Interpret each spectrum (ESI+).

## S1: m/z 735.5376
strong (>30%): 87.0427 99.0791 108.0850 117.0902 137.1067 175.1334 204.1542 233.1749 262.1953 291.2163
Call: By mass alone: 137.1067 C8H13N2+. No confident formula. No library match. RT 489 s.

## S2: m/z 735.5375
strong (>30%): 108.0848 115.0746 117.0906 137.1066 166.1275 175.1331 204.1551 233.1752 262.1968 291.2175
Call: By mass alone: 137.1066 C8H13N2+, 117.0906 C6H13O2+. No confident formula. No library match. RT 490 s.

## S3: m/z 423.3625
strong (>30%): 327.2682 [C23H35O+] 423.3622 [C30H47O+ (precursor)]
medium (5-30%): 95.0842 121.1006 [C9H13+] 133.0997 135.1161 [C10H15+] 205.1962 217.1959 219.1742 [C15H23O+] 339.2682 [C24H35O+]
Call: C30H47O+; most likely C30H46O as [M+H]+. No structure assigned. RT 491 s.

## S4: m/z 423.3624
strong (>30%): 327.2688 [C23H35O+] 423.3620 [C30H47O+ (precursor)]
medium (5-30%): 109.1000 [C8H13+] 121.1005 [C9H13+] 133.1012 [C10H13+] 147.1173 [C11H15+] 217.1962 219.1751 328.2721 339.2678 [C24H35O+]
Call: C30H47O+; most likely C30H46O as [M+H]+. No structure assigned. RT 492 s.

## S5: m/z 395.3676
strong (>30%): 395.3677 [C29H47+ (precursor)]
medium (5-30%): 81.0678 95.0848 [C7H11+] 131.0844 [C10H11+] 133.1008 [C10H13+] 145.1009 [C11H13+] 147.1167 [C11H15+] 157.1006 [C12H13+] 159.1170 [C12H15+] 173.1327 [C13H17+]
Call: Tentative composition C29H47+. Class: Steroids and steroid derivatives. RT 493 s.
Candidates, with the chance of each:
  Ikshusterol, CCC(CCC(C)C1CCC2C3C(O)C=C4CC(O)CCC4(C)C3CCC12C)C(C)C as [M+H-2H2O]+, p=0.19
  Stigmast-4-ene-3,6-diol, CCC(CCC(C)C1CCC2C3CC(O)C4=CC(O)CCC4(C)C3CCC12C)C(C)C as [M+H-2H2O]+, p=0.04
  CCC(CCC(C)C1CCC2C3C=CC4=CC=CCC4(C)C3CCC12C)C(C)C as [M+H]+, p=0.04
  not listed, p=0.73

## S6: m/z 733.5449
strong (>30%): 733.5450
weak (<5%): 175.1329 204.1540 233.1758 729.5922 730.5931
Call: Ion formula C38H78NaO11+; adduct and structure open. Another ion of the same compound would help confirm this. RT 494 s.

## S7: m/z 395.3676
strong (>30%): 395.3672 [C29H47+ (precursor)]
medium (5-30%): 81.0683 95.0845 [C7H11+] 133.1001 [C10H13+] 145.1008 [C11H13+] 147.1167 [C11H15+] 157.1011 [C12H13+] 159.1167 [C12H15+] 173.1323 [C13H17+]
weak (<5%): 199.1476 [C15H19+]
Call: Tentative composition C29H47+. Class: Steroids and steroid derivatives. RT 495 s.
Candidates, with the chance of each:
  Ikshusterol, CCC(CCC(C)C1CCC2C3C(O)C=C4CC(O)CCC4(C)C3CCC12C)C(C)C as [M+H-2H2O]+, p=0.19
  Stigmast-4-ene-3,6-diol, CCC(CCC(C)C1CCC2C3CC(O)C4=CC(O)CCC4(C)C3CCC12C)C(C)C as [M+H-2H2O]+, p=0.04
  CCC(CCC(C)C1CCC2C3C=CC4=CC=CCC4(C)C3CCC12C)C(C)C as [M+H]+, p=0.04
  not listed, p=0.73

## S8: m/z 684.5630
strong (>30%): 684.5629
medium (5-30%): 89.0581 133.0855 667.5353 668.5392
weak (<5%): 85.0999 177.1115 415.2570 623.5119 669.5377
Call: Ion formula C36H78NO10+; adduct and structure open. A better scan would help confirm this. RT 496 s.

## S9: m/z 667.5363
strong (>30%): 89.0582 133.0851 177.1126 667.5345 [C36H75O10+ (precursor)]
medium (5-30%): 117.0917 [C6H13O2+] 221.1379 265.1649 [C12H25O6+] 341.3425 385.3670 [C24H49O3+] 415.2537 [C18H39O10+]
Call: Tentatively CCCCCCCCCCCCCCCCCCOCCOCCOCCOCCOCCOCCOCCOCCOCCO or a related isomer (C36H74O10, [M+H]+). RT 496 s.
Candidates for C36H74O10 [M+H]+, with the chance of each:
  CCCCCCCCCCCCCCCCCCOCCOCCOCCOCCOCCOCCOCCOCCOCCO, p=0.40
  not listed, p=0.60

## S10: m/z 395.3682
strong (>30%): 395.3679 [C29H47+ (precursor)]
medium (5-30%): 81.0669 95.0833 133.1001 [C10H13+] 145.1012 [C11H13+] 147.1158 [C11H15+] 159.1180 173.1310 255.2110 [C19H27+]
weak (<5%): 157.1003 [C12H13+]
Call: Tentative composition C29H47+. Class: Steroids and steroid derivatives. RT 496 s.
Candidates, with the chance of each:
  Ikshusterol, CCC(CCC(C)C1CCC2C3C(O)C=C4CC(O)CCC4(C)C3CCC12C)C(C)C as [M+H-2H2O]+, p=0.19
  Stigmast-4-ene-3,6-diol, CCC(CCC(C)C1CCC2C3CC(O)C4=CC(O)CCC4(C)C3CCC12C)C(C)C as [M+H-2H2O]+, p=0.04
  CCC(CCC(C)C1CCC2C3C=CC4=CC=CCC4(C)C3CCC12C)C(C)C as [M+H]+, p=0.04
  not listed, p=0.73

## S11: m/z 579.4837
strong (>30%): 89.0584 133.0855 177.1115 327.2017 [C14H31O8+] 579.4830 [C32H67O8+ (precursor)]
medium (5-30%): 117.0909 [C6H13O2+] 221.1386 297.3152 [C20H41O+] 341.3400 [C22H45O2+] 385.3695
Call: Tentatively CCCCCCCCCCCCCCCCCCOCCOCCOCCOCCOCCOCCOCCO or a related isomer (C32H66O8, [M+H]+). Class: Organooxygen compounds. RT 498 s.
Candidates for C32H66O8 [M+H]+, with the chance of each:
  CCCCCCCCCCCCCCCCCCOCCOCCOCCOCCOCCOCCOCCO, p=0.40
  not listed, p=0.60

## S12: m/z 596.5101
strong (>30%): 579.4839 [C32H67O8+] 596.5104 [C32H70NO8+ (precursor)]
medium (5-30%): 85.0999 89.0583 133.0850 177.1114 327.2032 405.3519 580.4886 581.4897
Call: Tentative composition C32H70NO8+. A better scan would help confirm this. RT 498 s.
Candidates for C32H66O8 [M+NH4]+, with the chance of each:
  CCCCCCCCCCCCCCCCCCOCCOCCOCCOCCOCCOCCOCCO, p=0.17
  not listed, p=0.83

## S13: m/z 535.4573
strong (>30%): 89.0587 133.0854 177.1122 283.1746 [C12H27O7+] 535.4584 [C30H63O7+ (precursor)]
medium (5-30%): 85.0991 221.1376 253.2908 341.3405 [C22H45O2+] 385.3675 [C24H49O3+]
Call: C30H63O7+; most likely C30H62O7 as [M+H]+. No structure assigned. RT 500 s.
Candidates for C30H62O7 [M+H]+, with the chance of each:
  CCCCCCCCCCCCCCCCCCOCCOCCOCCOCCOCCOCCO, p=0.43
  not listed, p=0.57

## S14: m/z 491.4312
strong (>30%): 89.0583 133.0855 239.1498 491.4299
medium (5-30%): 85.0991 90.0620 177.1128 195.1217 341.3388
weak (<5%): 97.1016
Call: C28H59O6+; most likely C28H58O6 as [M+H]+. No structure assigned. RT 502 s.

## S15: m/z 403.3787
strong (>30%): 89.0584 133.0854 151.0958 [C6H15O4+]
medium (5-30%): 85.0990 99.1156 152.0991 403.3787 [C24H51O4+ (precursor)]
weak (<5%): 107.0703 113.1311 155.1783 [C11H23+]
Call: C24H51O4+; most likely C24H50O4 as [M+H]+. No structure assigned. A better scan would help confirm this. RT 504 s.
Candidates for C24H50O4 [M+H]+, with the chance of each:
  2-[2-(2-octadecoxyethoxy)ethoxy]ethanol, CCCCCCCCCCCCCCCCCCOCCOCCOCCO, p=0.31
  1-[2-[2-(2-nonoxyethoxy)ethoxy]ethoxy]nonane, CCCCCCCCCOCCOCCOCCOCCCCCCCCC, p=0.03
  1-[2-[2-(2-hexoxyethoxy)ethoxy]ethoxy]dodecane, CCCCCCCCCCCCOCCOCCOCCOCCCCCC, p=0.03
  not listed, p=0.63

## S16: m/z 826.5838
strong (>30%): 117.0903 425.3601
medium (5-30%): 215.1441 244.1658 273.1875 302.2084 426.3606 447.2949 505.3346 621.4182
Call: No confident formula. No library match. RT 504 s.

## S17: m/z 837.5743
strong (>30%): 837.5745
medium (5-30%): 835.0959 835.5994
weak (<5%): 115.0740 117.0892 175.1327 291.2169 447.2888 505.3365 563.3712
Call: No confident formula. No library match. RT 506 s.

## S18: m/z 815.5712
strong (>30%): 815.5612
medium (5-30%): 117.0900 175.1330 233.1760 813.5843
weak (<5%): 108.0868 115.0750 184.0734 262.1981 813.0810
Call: By mass alone: 115.0750 C6H11O2+. No confident formula. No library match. RT 506 s.

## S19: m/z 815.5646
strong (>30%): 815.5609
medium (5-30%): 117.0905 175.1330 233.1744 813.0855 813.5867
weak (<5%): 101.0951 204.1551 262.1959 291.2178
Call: No confident formula. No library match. RT 507 s.

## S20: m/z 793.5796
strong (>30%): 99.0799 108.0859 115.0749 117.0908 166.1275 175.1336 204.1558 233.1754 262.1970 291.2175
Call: By mass alone: 117.0908 C6H13O2+. No confident formula. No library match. RT 507 s.

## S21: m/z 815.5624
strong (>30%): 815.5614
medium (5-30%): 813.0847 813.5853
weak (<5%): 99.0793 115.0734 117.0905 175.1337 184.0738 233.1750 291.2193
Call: No confident formula. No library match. RT 508 s.

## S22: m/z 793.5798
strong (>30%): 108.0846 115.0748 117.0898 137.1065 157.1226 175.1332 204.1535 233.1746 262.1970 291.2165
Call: By mass alone: 157.1226 C9H17O2+, 137.1065 C8H13N2+. No confident formula. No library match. RT 508 s.

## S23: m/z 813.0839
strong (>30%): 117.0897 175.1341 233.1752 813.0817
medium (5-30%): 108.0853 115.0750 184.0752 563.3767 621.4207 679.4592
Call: By mass alone: 115.0750 C6H11O2+. No confident formula. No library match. RT 508 s.

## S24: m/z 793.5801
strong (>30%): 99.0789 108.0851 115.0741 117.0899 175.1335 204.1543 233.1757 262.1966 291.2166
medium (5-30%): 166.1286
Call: No confident formula. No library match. RT 509 s.

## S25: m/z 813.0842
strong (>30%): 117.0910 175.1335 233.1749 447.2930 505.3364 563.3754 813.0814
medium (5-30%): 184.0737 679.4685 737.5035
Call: By mass alone: 117.0910 C6H13O2+. No confident formula. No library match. RT 509 s.

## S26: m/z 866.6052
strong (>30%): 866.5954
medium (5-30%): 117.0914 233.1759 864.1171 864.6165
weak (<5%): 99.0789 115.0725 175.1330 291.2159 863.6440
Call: By mass alone: 117.0914 C6H13O2+. No confident formula. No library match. RT 512 s.

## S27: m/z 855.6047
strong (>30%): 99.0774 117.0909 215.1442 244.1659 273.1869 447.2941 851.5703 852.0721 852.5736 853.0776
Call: By mass alone: 117.0909 C6H13O2+. No confident formula. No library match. RT 512 s.

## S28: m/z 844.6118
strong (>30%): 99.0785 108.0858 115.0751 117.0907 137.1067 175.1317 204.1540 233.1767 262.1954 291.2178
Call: By mass alone: 137.1067 C8H13N2+, 117.0907 C6H13O2+, 115.0751 C6H11O2+. No confident formula. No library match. RT 513 s.

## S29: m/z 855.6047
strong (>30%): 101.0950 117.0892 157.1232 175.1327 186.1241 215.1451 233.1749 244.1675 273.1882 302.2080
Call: No confident formula. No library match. RT 514 s.

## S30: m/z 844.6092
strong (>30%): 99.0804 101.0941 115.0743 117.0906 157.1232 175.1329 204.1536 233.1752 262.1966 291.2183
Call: By mass alone: 117.0906 C6H13O2+, 99.0804 C6H11O+. No confident formula. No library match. RT 514 s.
